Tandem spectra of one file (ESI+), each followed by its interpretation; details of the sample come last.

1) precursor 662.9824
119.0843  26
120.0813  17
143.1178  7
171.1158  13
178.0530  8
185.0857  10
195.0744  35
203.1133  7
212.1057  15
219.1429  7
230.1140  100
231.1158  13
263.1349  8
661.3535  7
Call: Formula: undetermined. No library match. RT = 284 s

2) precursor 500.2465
86.1022  8
110.0726  9
120.0830  6
141.0183  18 <C6H5O4+>
151.0746  100 <C9H11O2+>
172.0721  6
175.0729  15
175.1131  6
191.1048  42 <C12H15O2+>
217.0744  6
229.1324  7
271.1670  12 <C18H23O2+>
273.1521  6
289.1819  10
Call: C24H38NO10+; most likely C24H34O10 as [M+NH4]+. No structure assigned. A better scan would help confirm this. Confidence 0.92. RT = 286 s

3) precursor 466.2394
86.0962  20 <C5H12N+>
110.0728  14
112.0751  36 <C6H10NO+>
120.0844  32
124.1117  22 <C8H14N+>
129.1000  14
160.0764  13 <C10H10NO+>
169.1319  38 <C9H17N2O+>
172.1152  15 <C9H18NS+>
181.1341  60 <C10H17N2O+>
209.1310  12
225.1583  100 <C12H21N2O2+>
228.0533  13
279.1695  12 <C15H23N2O3+>
Call: C23H36N3O5S+; most likely C23H35N3O5S as [M+H]+. No structure assigned. Confidence 0.86. RT = 287 s

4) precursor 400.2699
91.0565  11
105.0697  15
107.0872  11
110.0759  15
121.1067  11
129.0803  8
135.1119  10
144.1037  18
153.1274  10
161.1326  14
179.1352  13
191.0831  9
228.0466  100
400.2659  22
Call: Tentative composition C21H38NO6+. A better scan would help confirm this. Some main peaks are unassigned, so the spectrum may be mixed. RT = 287 s

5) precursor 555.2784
116.0698  17 <C5H10NO2+>
120.0827  48
129.1032  24
162.0284  12 <C7H4N3O2+>
162.0572  100
163.0563  14
170.0622  12
180.0675  14 <C12H8N2+•>
215.1379  13 <C10H19N2O3+>
231.1132  94 <C13H15N2O2+>
232.1104  14 <C17H14N+>
245.1036  10 <C12H13N4O2+>
263.1432  12 <C19H19O+>
275.1386  13 <C15H19N2O3+>
Call: C29H39N4O7+; most likely C29H38N4O7 as [M+H]+. No structure assigned. A better scan would help confirm this. Confidence 0.81. RT = 291 s.
Ranked candidates for C29H38N4O7 [M+H]+: CC(C)CC(N)C(=O)NC(C(=O)NC(Cc1ccccc1)C(=O)N1CCCC1C(=O)O)C(O)c1ccc(O)cc1 (in silico) 0.11; not listed 0.89

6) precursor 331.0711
115.0520  5
147.0808  4
166.0566  9
167.0655  4
174.0339  3
182.0598  25 <C12H8NO+>
184.0345  3
184.0721  3
194.0586  14 <C13H8NO+>
199.0446  3
200.0478  10
227.0363  4
228.0453  100
229.0489  25
Call: Tentative composition C16H15N2O4S+. Confidence 0.64. RT = 295 s

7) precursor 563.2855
110.0737  13
116.0723  29
120.0786  28
129.1011  10 <C6H13N2O+>
160.0766  13
181.1306  49
209.1272  47 <C11H17N2O2+>
225.1592  100 <C12H21N2O2+>
226.1559  23
253.1524  50 <C13H21N2O3+>
263.1353  53 <C9H19N4O5+>
264.1354  11
273.1609  42
301.1530  14
Call: Tentative composition C28H43N4O6S+. Confidence 0.53. RT = 296 s

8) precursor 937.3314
116.0685  4
162.0510  4
207.0662  6 <C12H7N4+>
229.1261  4
283.1960  4
299.1336  22
300.1329  6 <C16H18N3O3+>
325.1109  4
463.1502  5
475.0958  5
475.1647  100
476.1671  27
477.1660  4
747.3750  4
Call: [M+H]+ of C45H52N4O18; a weak lead is Bilirubin diglucuronide, C=CC1=C(C)C(=Cc2[nH]c(Cc3[nH]c(C=C4NC(=O)C(C)=C4C=C)c(C)c3CCC(=O)OC3OC(C(=O)O)C(O)C(O)C3O)c(CCC(=O)OC3OC(C(=O)O)C(O)C(O)C3O)c2C)NC1=O or something close to it. Confidence 0.50. RT = 300 s.
Ranked candidates for C45H52N4O18 [M+H]+: Bilirubin diglucuronide, C=CC1=C(C)C(=Cc2[nH]c(Cc3[nH]c(C=C4NC(=O)C(C)=C4C=C)c(C)c3CCC(=O)OC3OC(C(=O)O)C(O)C(O)C3O)c(CCC(=O)OC3OC(C(=O)O)C(O)C(O)C3O)c2C)NC1=O 0.34; C=CC1=C(C)C(=Cc2[nH]c(Cc3[nH]c(C=C4NC(=O)C(C)=C4C=C)c(C)c3CCC(=O)OC3C(O)C(O)OC(C(=O)O)C3O)c(CCC(=O)OC3C(O)C(O)OC(C(=O)O)C3O)c2C)NC1=O 0.04; not listed 0.62

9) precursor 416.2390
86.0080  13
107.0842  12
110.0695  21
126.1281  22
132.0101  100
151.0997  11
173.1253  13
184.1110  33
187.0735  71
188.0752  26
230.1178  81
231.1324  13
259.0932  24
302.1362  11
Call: Small ions: 126.1281 C8H16N+. Formula: undetermined. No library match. RT = 306 s

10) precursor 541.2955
86.0959  14 <C5H12N+>
116.0644  42
120.0781  22
129.0932  17
136.0763  17 <C8H10NO+>
138.0865  96 <C3H12N3O3+>
140.1120  16
207.1508  23
235.1540  17
251.1790  100 <C19H23+>
252.1735  21 <C18H22N+>
263.1273  16
279.1526  32 <C11H23N2O6+>
280.1730  13
Call: Tentative composition C29H41N4O6+. A better scan would help confirm this. Confidence 0.64. RT = 307 s

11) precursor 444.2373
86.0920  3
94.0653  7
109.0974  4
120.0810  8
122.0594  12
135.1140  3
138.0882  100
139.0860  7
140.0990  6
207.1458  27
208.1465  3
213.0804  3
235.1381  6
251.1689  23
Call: Small ions: 94.0653 C6H8N+. Formula: undetermined. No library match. RT = 309 s

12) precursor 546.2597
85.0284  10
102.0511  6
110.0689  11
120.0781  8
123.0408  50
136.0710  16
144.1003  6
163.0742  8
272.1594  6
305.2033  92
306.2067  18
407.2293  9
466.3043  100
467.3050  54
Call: Mass differences fit SO3 to 466.3043. Small ions: 85.0284 C4H5O2+. Formula: undetermined. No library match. RT = 313 s

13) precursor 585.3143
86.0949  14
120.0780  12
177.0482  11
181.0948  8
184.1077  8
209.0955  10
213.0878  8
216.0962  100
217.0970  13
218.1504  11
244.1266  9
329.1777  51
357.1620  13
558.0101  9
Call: Formula: undetermined. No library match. RT = 314 s

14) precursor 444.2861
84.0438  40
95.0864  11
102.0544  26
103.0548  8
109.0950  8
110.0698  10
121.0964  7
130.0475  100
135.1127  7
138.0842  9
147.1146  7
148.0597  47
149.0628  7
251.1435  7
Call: Small ions: 121.0964 C4H13N2O2+, 102.0544 C4H8NO2+, 95.0864 C7H11+, 84.0438 C4H6NO+. Formula: undetermined. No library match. RT = 317 s

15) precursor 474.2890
84.0792  9
86.0964  58 <C5H12N+>
105.0693  17 <C8H9+>
110.0726  7
116.0712  73 <C5H10NO2+>
121.0864  7 <C5H13O3+>
170.0943  7
183.1098  9
218.1517  100
219.1541  24
228.0435  10
229.1510  20
246.1482  24 <C15H20NO2+>
247.1293  7 <C10H19N2O5+>
Call: Tentative composition C21H40N5O7+. The call may need more than this one scan. Confidence 0.58. RT = 319 s

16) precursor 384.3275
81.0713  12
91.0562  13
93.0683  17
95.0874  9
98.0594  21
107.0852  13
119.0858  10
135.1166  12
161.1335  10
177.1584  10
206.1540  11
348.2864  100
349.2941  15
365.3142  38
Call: Small ions: 135.1166 C10H15+, 119.0858 C9H11+, 107.0852 C8H11+. Formula: undetermined. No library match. RT = 321 s

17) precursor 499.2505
110.0741  12
123.0447  84 <C7H7O2+>
129.0972  9
147.0438  42 <C9H7O2+>
149.0594  14 <C9H9O2+>
163.0788  10
175.1134  10
191.1131  9
277.2136  31 <C18H29O2+>
305.2089  100 <C19H29O3+>
306.2152  12
329.2195  13
355.2205  9
496.2758  13
Call: C25H39O10+; most likely C25H38O10 as [M+H]+. No structure assigned. A better scan would help confirm this. Confidence 0.86. RT = 322 s

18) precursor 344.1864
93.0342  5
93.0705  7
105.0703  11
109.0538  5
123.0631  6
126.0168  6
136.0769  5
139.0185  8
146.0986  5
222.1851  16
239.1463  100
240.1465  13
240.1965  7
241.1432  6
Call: Tentative composition C20H26NO4+. A better scan would help confirm this. Some main peaks are unassigned, so the spectrum may be mixed. RT = 326 s

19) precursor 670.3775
85.0305  8
86.0990  9
145.0963  7
201.1184  13
262.1197  8
301.1439  8 <C18H21O4+>
333.2386  32
352.2560  8
396.2131  7
435.2639  16
494.3412  100
495.3448  29
496.3392  7 <C31H46NO4+>
497.3401  6
Call: Tentative composition C34H56NO12+. A better scan would help confirm this. Confidence 0.88. RT = 327 s

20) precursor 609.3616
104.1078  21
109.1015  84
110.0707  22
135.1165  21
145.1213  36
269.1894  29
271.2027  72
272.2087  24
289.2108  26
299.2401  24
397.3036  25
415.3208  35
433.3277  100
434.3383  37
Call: Mass differences fit C6H8O6 to 433.3277. Small ions: 135.1165 C10H15+, 109.1015 C8H13+, 104.1078 C5H14NO+. Formula: undetermined. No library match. RT = 329 s

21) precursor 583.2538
86.0969  6 <C5H12N+>
116.0676  5
147.1174  6 <C11H15+>
149.1291  4 <C6H17N2O2+>
156.0821  5
180.0283  6 <C8H6NO4+>
201.1276  5 <C14H17O+>
215.1425  5 <C15H19O+>
219.0990  5 <C11H13N3O2+•>
297.1284  33 <C22H17O+>
298.1276  10 <C14H20NO6+>
353.1492  7 <C20H21N2O4+>
399.2473  5
583.2565  100 <C33H35N4O6+ (precursor)>
Call: C33H35N4O6+; most likely C33H34N4O6 as [M+H]+. No structure assigned. A better scan would help confirm this. Confidence 0.73. RT = 332 s

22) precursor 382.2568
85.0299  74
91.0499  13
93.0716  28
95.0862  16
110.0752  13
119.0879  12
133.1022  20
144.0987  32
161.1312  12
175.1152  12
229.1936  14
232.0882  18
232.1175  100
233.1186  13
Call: Tentative composition C21H36NO5+. RT = 333 s

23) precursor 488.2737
86.0976  46
87.1024  4
110.0706  17 <C5H8N3+>
116.0695  100 <C5H10NO2+>
117.0731  6
120.0820  6
129.0989  5
136.0746  10 <C8H10NO+>
144.0801  5 <C10H10N+>
148.0813  5
209.0981  6
211.1475  5 <C16H19+>
227.1120  4
232.1330  27 <C14H18NO2+>
Call: C26H38N3O6+; most likely C26H37N3O6 as [M+H]+. No structure assigned. Likely class: Carboxylic acids and derivatives. A better scan would help confirm this. Confidence 0.73. RT = 340 s

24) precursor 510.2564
138.0525  9 <C5H9NNaO2+>
159.0915  7 <C10H11N2+>
219.0662  8
250.1431  7 <C14H20NO3+>
251.1360  7 <C11H20N2NaO3+>
254.1137  13
255.1202  8
255.1491  9 <C16H19N2O+>
286.1787  9
300.1177  16
367.2065  14 <C18H32NaO6+>
368.2026  8 <C17H31NNaO6+>
413.2026  46
510.2567  100 <C26H37N3NaO6+ (precursor)>
Call: Tentative composition C26H37N3NaO6+. Another ion of the same compound would help confirm this. Confidence 0.62. RT = 340 s

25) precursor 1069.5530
127.0368  14
145.0492  33 <C6H9O4+>
163.0578  12
164.0412  9
309.1243  10 <C23H17O+>
405.3498  30 <C30H45+>
406.3499  20
423.3586  100 <C30H47O+>
424.3262  14
424.3618  20
425.3625  10
567.3997  27
599.3926  12 <C36H55O7+>
618.4109  11 <C36H58O8+•>
Call: [M+H]+ of C54H84O21; probably Soyasaponin bg, CC1=C(O)C(=O)CC(OC2CC(C)(C)CC3C4=CCC5C6(C)CCC(OC7OC(C(=O)O)C(O)C(O)C7OC7OC(CO)C(O)C(O)C7OC7OC(C)C(O)C(O)C7O)C(C)(CO)C6CCC5(C)C4(C)CCC23C)O1 or a near isomer. Confidence 0.82. RT = 343 s.
Ranked candidates for C54H84O21 [M+H]+: Soyasaponin bg, CC1=C(O)C(=O)CC(OC2CC(C)(C)CC3C4=CCC5C6(C)CCC(OC7OC(C(=O)O)C(O)C(O)C7OC7OC(CO)C(O)C(O)C7OC7OC(C)C(O)C(O)C7O)C(C)(CO)C6CCC5(C)C4(C)CCC23C)O1 0.82; not listed 0.18

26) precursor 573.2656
102.0527  8
104.0520  9
115.0852  8
119.0864  11 <C9H11+>
136.0734  15
140.1486  8
153.1072  9
180.9897  7
247.1690  7 <C16H23O2+>
316.1831  8
397.1451  9
397.2322  100 <C23H34NaO4+>
398.2348  17
538.2884  8
Call: Tentative composition C29H42NaO10+. A better scan would help confirm this. Confidence 0.88. RT = 344 s

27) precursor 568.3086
110.0691  15
120.0766  7
129.0994  6
140.0286  6
151.0747  100 <C9H11O2+>
152.0761  12
175.0733  9
178.0939  6
191.1028  42
193.1542  16
201.1220  8
217.0836  10 <C13H13O3+>
291.0790  8
357.2428  8 <C23H33O3+>
Call: C29H46NO10+; most likely C29H42O10 as [M+NH4]+. No structure assigned. A better scan would help confirm this. Confidence 0.75. RT = 344 s

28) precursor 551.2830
151.0747  100 <C9H11O2+>
152.0744  11
165.0870  8
175.0742  30 <C11H11O2+>
176.0771  6
177.0848  9
191.1047  41 <C12H15O2+>
192.1078  7
205.1194  7
217.0806  20
218.0851  6
247.0948  17 <C14H15O4+>
291.0880  8
357.2369  5
Call: Tentative composition C29H43O10+. A better scan would help confirm this. Confidence 0.90. RT = 345 s

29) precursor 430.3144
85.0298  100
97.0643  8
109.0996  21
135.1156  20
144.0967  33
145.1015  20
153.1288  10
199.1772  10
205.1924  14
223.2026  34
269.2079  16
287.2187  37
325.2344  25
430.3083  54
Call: Small ions: 145.1015 C11H13+. Formula: undetermined. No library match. RT = 347 s

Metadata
Species: Mus musculus
Acquired on: maXis
Health: healthy
Method: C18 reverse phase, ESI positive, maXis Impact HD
Background: antibiotic treated (ampicillin, vancomycin, neomycin, metronidazole)
Treatment: gavage of Tyrosocholic acid
Material: caecum
Extract: methanol-water (7:3)
Title: Antibiotic Mice All Tissue
